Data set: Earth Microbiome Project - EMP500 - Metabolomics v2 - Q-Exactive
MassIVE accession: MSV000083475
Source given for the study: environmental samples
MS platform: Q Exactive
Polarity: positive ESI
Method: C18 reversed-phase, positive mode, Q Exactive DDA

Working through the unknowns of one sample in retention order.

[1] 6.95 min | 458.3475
57.0704 : 21.0 = C4H9+
71.0858 : 51.5 = C5H11+
85.1013 : 35.8 = C6H13+
89.0597 : 100.0
121.0647 : 90.2 = C8H9O+
133.0859 : 67.0
165.0909 : 58.5 = C10H13O2+
209.1175 : 23.1 = C12H17O3+
291.2315 : 25.6
315.1800 : 94.5 = C16H27O6+
Result: [M+NH4]+ of C25H44O6; a weak lead is CCCCCCCCCc1ccc(OCCOCCOCCOCCOCCO)cc1 or something close to it. Likely class: Benzene and substituted derivatives.
Candidates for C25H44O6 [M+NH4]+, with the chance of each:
  0.28 CCCCCCC(C)(C)c1ccc(OCCOCCOCCOCCOCCO)cc1
  0.14 CCCCCCCCCc1ccc(OCCOCCOCCOCCOCCO)cc1
  0.58 none of these

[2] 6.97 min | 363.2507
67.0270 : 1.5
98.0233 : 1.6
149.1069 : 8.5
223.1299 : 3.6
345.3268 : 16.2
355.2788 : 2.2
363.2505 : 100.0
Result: Best ion formula, uncertain: C20H36NaO4+. Another ion of the same compound would help confirm this.

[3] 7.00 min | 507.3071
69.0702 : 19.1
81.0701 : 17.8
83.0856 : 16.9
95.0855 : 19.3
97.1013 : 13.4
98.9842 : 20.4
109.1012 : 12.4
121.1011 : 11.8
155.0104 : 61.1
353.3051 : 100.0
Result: Tentative formulas, best first: C25H48O8P+, score 0.71. If right, neutral C25H47O8P, [M+H]+. Assuming C25H48O8P+: assigned ions: 353.3051 C22H41O3+, 155.0104 C3H8O5P+, 121.1011 C9H13+, 109.1012 C8H13+, 98.9842 H4O4P+, 97.1013 C7H13+, 95.0855 C7H11+, 83.0856 C6H11+, 81.0701 C6H9+, 69.0702 C5H9+.

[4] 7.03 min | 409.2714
57.0340 : 10.9 = C3H5O+
57.0703 : 8.2 = C4H9+
69.0702 : 10.8 = C5H9+
71.0858 : 8.0 = C5H11+
81.0702 : 7.4 = C6H9+
83.0856 : 14.0 = C6H11+
97.1012 : 11.6 = C7H13+
98.9841 : 52.3 = H4O4P+
155.0103 : 100.0 = C3H8O5P+
183.0415 : 69.3 = C5H12O5P+
Result: Best ion formula, uncertain: C20H42O6P+.

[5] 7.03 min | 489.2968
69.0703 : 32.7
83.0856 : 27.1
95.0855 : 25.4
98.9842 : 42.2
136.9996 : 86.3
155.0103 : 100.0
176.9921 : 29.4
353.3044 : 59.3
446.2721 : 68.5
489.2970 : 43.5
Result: Low-mass fragments fit 95.0855 C7H11+, 83.0856 C6H11+, 69.0703 C5H9+.

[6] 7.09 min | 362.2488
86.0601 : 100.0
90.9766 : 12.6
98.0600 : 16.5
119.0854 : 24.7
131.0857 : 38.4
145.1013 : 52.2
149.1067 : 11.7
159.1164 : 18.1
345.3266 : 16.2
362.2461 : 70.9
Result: Low-mass fragments fit 159.1164 C12H15+, 149.1067 C9H13N2+, 145.1013 C11H13+, 131.0857 C10H11+, 119.0854 C9H11+, 98.0600 C5H8NO+, 86.0601 C4H8NO+. Tentative formulas, best first: C25H32NO+, score 0.24.

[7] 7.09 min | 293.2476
67.0546 : 56.5 = C5H7+
69.0702 : 12.8 = C5H9+
81.0701 : 100.0 = C6H9+
95.0856 : 94.1 = C7H11+
109.1011 : 46.3 = C8H13+
121.1012 : 18.7 = C9H13+
123.1171 : 23.1 = C9H15+
135.1169 : 14.0 = C10H15+
137.1324 : 18.8 = C10H17+
293.2477 : 30.1 = precursor
Result: Tentatively the lipid FA 18:3 methyl ester (C19H32O2, [M+H]+).

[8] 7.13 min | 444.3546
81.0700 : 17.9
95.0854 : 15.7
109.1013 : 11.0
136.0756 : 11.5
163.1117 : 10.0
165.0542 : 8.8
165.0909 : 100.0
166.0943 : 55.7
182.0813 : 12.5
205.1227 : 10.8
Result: Composition C29H47O3+; not identified further. Likely class: Prenol lipids. What was isolated is the M+1 isotope of that ion.

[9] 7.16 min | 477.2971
57.0340 : 16.9 = C3H5O+
57.0703 : 30.9 = C4H9+
71.0858 : 25.6 = C5H11+
95.0858 : 21.4 = C7H11+
98.9842 : 40.8
136.9998 : 74.0
155.0103 : 100.0
341.2065 : 18.9
341.3048 : 49.0
477.2974 : 39.5 = precursor
Result: Best ion formula, uncertain: C29H42NaO4+. Another ion of the same compound would help confirm this.

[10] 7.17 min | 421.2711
57.0703 : 9.3 = C4H9+
71.0858 : 8.7 = C5H11+
81.0700 : 6.0 = C6H9+
85.1013 : 3.9
89.0597 : 12.2
95.0856 : 6.8 = C7H11+
98.9842 : 40.3 = H4O4P+
133.0858 : 5.3
155.0103 : 87.1 = C3H8O5P+
183.0416 : 100.0 = C5H12O5P+
Result: Best ion formula, uncertain: C21H42O6P+.

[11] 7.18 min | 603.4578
84.0445 : 37.8 = C4H6NO+
96.0443 : 27.6 = C5H6NO+
126.0549 : 40.0 = C6H8NO2+
144.0655 : 100.0 = C6H10NO3+
153.1276 : 6.1 = C10H17O+
236.1640 : 18.9 = C14H22NO2+
254.1752 : 32.4 = C14H24NO3+
266.1748 : 37.3 = C15H24NO3+
296.1856 : 10.2 = C16H26NO4+
314.1957 : 21.5 = C16H28NO5+
Result: Best ion formula, uncertain: C32H63N2O8+.

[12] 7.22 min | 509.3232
67.0546 : 5.8 = C5H7+
81.0700 : 8.6 = C6H9+
95.0854 : 10.7 = C7H11+
97.1013 : 5.5 = C7H13+
98.9841 : 50.4 = H4O4P+
109.1013 : 5.4 = C8H13+
155.0103 : 100.0 = C3H8O5P+
173.0210 : 22.9 = C3H10O6P+
229.0471 : 12.7 = C6H14O7P+
509.3224 : 6.9 = precursor
Result: Tentatively the lipid LPG O-19:2 (C25H49O8P, [M+H]+).

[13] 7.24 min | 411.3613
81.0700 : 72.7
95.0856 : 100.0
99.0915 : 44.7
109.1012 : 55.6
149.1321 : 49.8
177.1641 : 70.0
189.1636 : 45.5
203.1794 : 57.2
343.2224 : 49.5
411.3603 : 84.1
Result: Low-mass fragments fit 149.1321 C11H17+, 109.1012 C8H13+, 99.0915 C5H11N2+, 95.0856 C7H11+, 81.0700 C6H9+.

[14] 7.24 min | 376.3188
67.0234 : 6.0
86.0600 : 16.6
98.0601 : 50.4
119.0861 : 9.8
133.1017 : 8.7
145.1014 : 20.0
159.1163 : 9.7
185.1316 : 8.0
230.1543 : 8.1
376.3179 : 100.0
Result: Low-mass fragments fit 159.1163 C12H15+, 145.1014 C11H13+, 98.0601 C5H8NO+, 86.0600 C4H8NO+.

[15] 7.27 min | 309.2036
69.0702 : 11.2 = C5H9+
81.0699 : 12.6 = C6H9+
83.0858 : 14.7 = C6H11+
95.0856 : 12.9 = C7H11+
97.1014 : 9.9 = C7H13+
109.1010 : 11.0 = C8H13+
133.1013 : 7.6 = C10H13+
245.2268 : 21.6
263.2371 : 14.0
309.2039 : 100.0 = precursor
Result: Likely formula C16H30O4 ([M+Na]+, ion C16H30NaO4+).

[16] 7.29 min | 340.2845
60.0449 : 30.3 = C2H6NO+
69.0702 : 18.2 = C5H9+
76.0396 : 29.4 = C2H6NO2+
81.0700 : 19.8 = C6H9+
83.0856 : 14.8 = C6H11+
97.1013 : 26.0 = C7H13+
109.1012 : 12.4 = C8H13+
294.2133 : 36.3
298.2743 : 19.2 = C18H36NO2+ (C2H2O lost)
340.2845 : 100.0 = precursor
Result: Composition C20H38NO3+; not identified further.

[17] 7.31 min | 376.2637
86.0602 : 100.0 = C4H8NO+
98.0600 : 21.0 = C5H8NO+
117.0699 : 17.4 = C9H9+
119.0855 : 51.0 = C9H11+
145.1013 : 22.6 = C11H13+
157.1012 : 19.0 = C12H13+
159.1169 : 45.1 = C12H15+
185.1324 : 39.0 = C14H17+
249.1640 : 10.7 = C19H21+
376.2638 : 71.8 = precursor
Result: Best ion formula, uncertain: C26H34NO+.

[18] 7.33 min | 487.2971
57.0704 : 32.2 = C4H9+
263.0467 : 33.3 = C13H12O4P+
319.1094 : 48.2 = C17H20O4P+
375.1719 : 100.0 = C21H28O4P+
431.2348 : 16.8 = C25H36O4P+ (C4H8 lost)
Result: [M+H]+ of C29H43O4P; best candidate, uncertain: CC(C)(C)c1cc2c(c(C(C)(C)C)c1)OP(=O)(O)Oc1c(cc(C(C)(C)C)cc1C(C)(C)C)C2. Likely class: Organic phosphoric acids and derivatives.
Candidates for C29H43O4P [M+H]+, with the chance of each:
  0.54 CC(C)(C)c1cc2c(c(C(C)(C)C)c1)OP(=O)(O)Oc1c(cc(C(C)(C)C)cc1C(C)(C)C)C2
  0.04 CC(C)(C)c1ccc2c(C(C)(C)C)c1Cc1c(C(C)(C)C)ccc(c1C(C)(C)C)OP(=O)(O)O2
  0.04 COP1(=O)Oc2c(cc(C(C)(C)C)cc2C(C)(C)C)-c2cc(C(C)(C)C)cc(C(C)(C)C)c2O1
  0.04 CC(C)(C)c1cc2c(c(C(C)(C)C)c1)Cc1c(cc(C(C)(C)C)cc1C(C)(C)C)OP(=O)(O)O2
  0.34 none of these

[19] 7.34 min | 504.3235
57.0704 : 24.4 = C4H9+
263.0465 : 19.3 = C13H12O4P+
276.9311 : 3.4
283.1959 : 3.1
319.1093 : 33.0 = C17H20O4P+
364.7188 : 3.9
375.1721 : 100.0 = C21H28O4P+
416.9745 : 3.1
431.2337 : 41.6 = C25H36O4P+ (C4H11N lost)
487.2986 : 24.0
Result: [M+NH4]+ of C29H43O4P; best candidate, uncertain: CC(C)(C)c1cc2c(c(C(C)(C)C)c1)OP(=O)(O)Oc1c(cc(C(C)(C)C)cc1C(C)(C)C)C2.
Candidates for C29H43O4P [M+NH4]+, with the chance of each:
  0.62 CC(C)(C)c1cc2c(c(C(C)(C)C)c1)OP(=O)(O)Oc1c(cc(C(C)(C)C)cc1C(C)(C)C)C2
  0.38 none of these

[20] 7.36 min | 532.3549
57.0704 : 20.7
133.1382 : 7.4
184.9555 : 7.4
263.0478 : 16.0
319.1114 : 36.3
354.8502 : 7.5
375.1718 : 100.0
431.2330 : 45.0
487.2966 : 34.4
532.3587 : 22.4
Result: Precursor loses C2H7N to 487.2966. Low-mass fragments fit 57.0704 C4H9+.

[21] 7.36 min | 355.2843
67.0546 : 49.0 = C5H7+
69.0702 : 54.1 = C5H9+
81.0700 : 100.0 = C6H9+
83.0856 : 60.1 = C6H11+
95.0855 : 90.4 = C7H11+
109.1011 : 67.5 = C8H13+
245.2262 : 83.0 = C18H29+
263.2368 : 76.4 = C18H31O+ (C3H8O3 lost)
337.2738 : 52.9 = C21H37O3+ (H2O lost)
355.2837 : 48.9 = precursor
Result: Likely formula C21H38O4 ([M+H]+, ion C21H39O4+).

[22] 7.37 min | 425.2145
81.0701 : 12.1 = C6H9+
83.0858 : 7.5 = C6H11+
95.0858 : 10.6 = C7H11+
107.0852 : 9.1 = C8H11+
133.1017 : 10.0 = C10H13+
149.1333 : 11.8 = C11H17+
177.1644 : 8.9 = C13H21+
189.1632 : 12.2 = C14H21+
365.1942 : 29.9 = C18H30NaO6+ (C2H4O2 lost)
425.2144 : 100.0 = precursor
Result: Best ion formula, uncertain: C20H34NaO8+.

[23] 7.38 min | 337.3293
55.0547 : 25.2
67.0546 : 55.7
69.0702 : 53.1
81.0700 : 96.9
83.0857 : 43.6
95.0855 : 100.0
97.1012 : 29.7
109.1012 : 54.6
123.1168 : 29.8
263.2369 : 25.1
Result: Composition C22H42NO+; not identified further. What was isolated is the M+1 isotope of that ion.

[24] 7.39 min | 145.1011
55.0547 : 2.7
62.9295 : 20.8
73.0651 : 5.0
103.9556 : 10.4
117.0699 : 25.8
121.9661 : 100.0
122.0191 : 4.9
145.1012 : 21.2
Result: Composition C11H13+; not identified further. This scan alone may not settle the call. Much of the strong signal is not assigned to this ion.

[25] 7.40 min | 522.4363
55.0547 : 10.2 = C4H7+
69.0754 : 3.2
70.8852 : 2.9
73.0651 : 100.0 = C4H9O+
76.9541 : 2.8
93.0700 : 3.8
145.1222 : 13.1 = C8H17O2+
Result: Best ion formula, uncertain: C28H60NO7+. Another ion of the same compound would help confirm this.

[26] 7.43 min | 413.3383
81.0701 : 42.5 = C6H9+
84.0446 : 38.7 = C4H6NO+
95.0856 : 50.5 = C7H11+
129.0658 : 36.6 = C5H9N2O2+
130.0497 : 100.0 = C5H8NO3+
135.1168 : 53.1 = C10H15+
151.0753 : 86.5 = C9H11O2+
158.0813 : 74.2 = C7H12NO3+
277.2163 : 94.6
367.2994 : 38.0
Result: Tentatively the lipid FA 18:0 amide of glutamine (C23H44N2O4, [M+H]+). This scan alone may not settle the call.

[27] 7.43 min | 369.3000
67.0546 : 17.8 = C5H7+
81.0700 : 20.9 = C6H9+
93.0700 : 26.6 = C7H9+
95.0856 : 25.0 = C7H11+
107.0855 : 22.0 = C8H11+
121.1012 : 61.3 = C9H13+
135.1169 : 44.1 = C10H15+
259.2055 : 17.4
277.2162 : 100.0
369.2976 : 18.8 = precursor
Result: Likely formula C22H40O4 ([M+H]+, ion C22H41O4+).
Candidates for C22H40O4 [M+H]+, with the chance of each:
  0.29 diethyl (Z)-octadec-9-enedioate, CCOC(=O)CCCCCCCC=CCCCCCCCC(=O)OCC
  0.71 none of these

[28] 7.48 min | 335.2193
95.0852 : 8.9 = C7H11+
109.0647 : 6.1 = C7H9O+
165.1273 : 39.9 = C11H17O+
177.1270 : 5.2 = C12H17O+
191.1433 : 5.7 = C13H19O+
261.2204 : 6.8 = C18H29O+ (H3NaO3 lost)
289.2169 : 27.0
300.6714 : 5.4
304.0399 : 5.1
335.2190 : 100.0 = precursor
Result: Likely formula C18H32O4 ([M+Na]+, ion C18H32NaO4+). This scan alone may not settle the call.

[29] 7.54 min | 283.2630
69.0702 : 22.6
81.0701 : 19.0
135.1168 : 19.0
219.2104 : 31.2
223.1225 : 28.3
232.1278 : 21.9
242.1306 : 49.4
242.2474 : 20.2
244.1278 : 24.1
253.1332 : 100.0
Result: Composition C18H35O2+; not identified further. This scan alone may not settle the call. Much of the strong signal is not assigned to this ion.

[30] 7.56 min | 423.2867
69.0702 : 19.3 = C5H9+
81.0699 : 15.7 = C6H9+
95.0854 : 20.4 = C7H11+
97.1011 : 15.2 = C7H13+
98.9842 : 54.6 = H4O4P+
109.1011 : 22.2 = C8H13+
121.1011 : 16.1 = C9H13+
123.1168 : 14.5 = C9H15+
155.0101 : 100.0 = C3H8O5P+
183.0414 : 57.9 = C5H12O5P+
Result: Probably LPA O-18:1, C21H43O6P, as [M+H]+.

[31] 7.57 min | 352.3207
57.0703 : 21.5 = C4H9+
67.0545 : 43.4 = C5H7+
69.0702 : 19.7 = C5H9+
71.0858 : 18.3 = C5H11+
81.0700 : 91.1 = C6H9+
83.0856 : 18.7 = C6H11+
95.0854 : 100.0 = C7H11+
109.1011 : 48.9 = C8H13+
123.1166 : 32.4 = C9H15+
335.2939 : 70.2 = C22H39O2+ (NH3 lost)
Result: Tentatively the lipid FA 22:3 (C22H38O2, [M+NH4]+).

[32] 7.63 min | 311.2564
57.0704 : 10.2 = C4H9+
69.0702 : 21.3 = C5H9+
73.0287 : 14.4 = C3H5O2+
81.0700 : 9.5 = C6H9+
83.0857 : 13.3 = C6H11+
95.0854 : 13.4 = C7H11+
97.1009 : 11.4 = C7H13+
109.1012 : 11.7 = C8H13+
121.1014 : 8.8 = C9H13+
311.2563 : 100.0 = precursor
Result: Tentatively the lipid MG 16:1 (C19H36O4, [M+H-H2O]+).

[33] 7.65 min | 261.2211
81.0700 : 24.4 = C6H9+
93.0698 : 31.2 = C7H9+
95.0854 : 17.7 = C7H11+
107.0853 : 26.7 = C8H11+
121.1006 : 30.4 = C9H13+
135.1166 : 25.1 = C10H15+
145.1010 : 16.9 = C11H13+
149.1325 : 19.0 = C11H17+
243.2103 : 62.3 = C18H27+ (H2O lost)
261.2211 : 100.0 = precursor
Result: Tentatively the lipid FA 18:3 (C18H30O2, [M+H-H2O]+).

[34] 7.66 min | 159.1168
72.0444 : 2.9
90.9766 : 30.7
91.0542 : 3.4 = C7H7+ (C5H8 lost)
100.0756 : 6.8
117.0700 : 9.4 = C9H9+ (C3H6 lost)
117.9594 : 6.1
129.0695 : 2.3
130.0778 : 8.2 = C10H10+•
131.0854 : 65.5 = C10H11+ (C2H4 lost)
159.1167 : 100.0 = precursor
Result: Likely formula C12H16O ([M+H-H2O]+, ion C12H15+). This scan alone may not settle the call.
Candidates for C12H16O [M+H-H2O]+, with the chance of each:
  0.08 1,6-dimethyl-3,4-dihydro-2H-naphthalen-1-ol, Cc1ccc2c(c1)CCCC2(C)O
  0.08 4,6-dimethyl-1,2,3,4-tetrahydronaphthalen-1-ol, Cc1ccc2c(c1)C(C)CCC2O
  0.04 2,2,4-trimethyl-1,3-dihydroinden-1-ol, Cc1cccc2c1CC(C)(C)C2O
  0.03 2,2,6-trimethyl-1,3-dihydroinden-1-ol, Cc1ccc2c(c1)C(O)C(C)(C)C2
  0.77 none of these
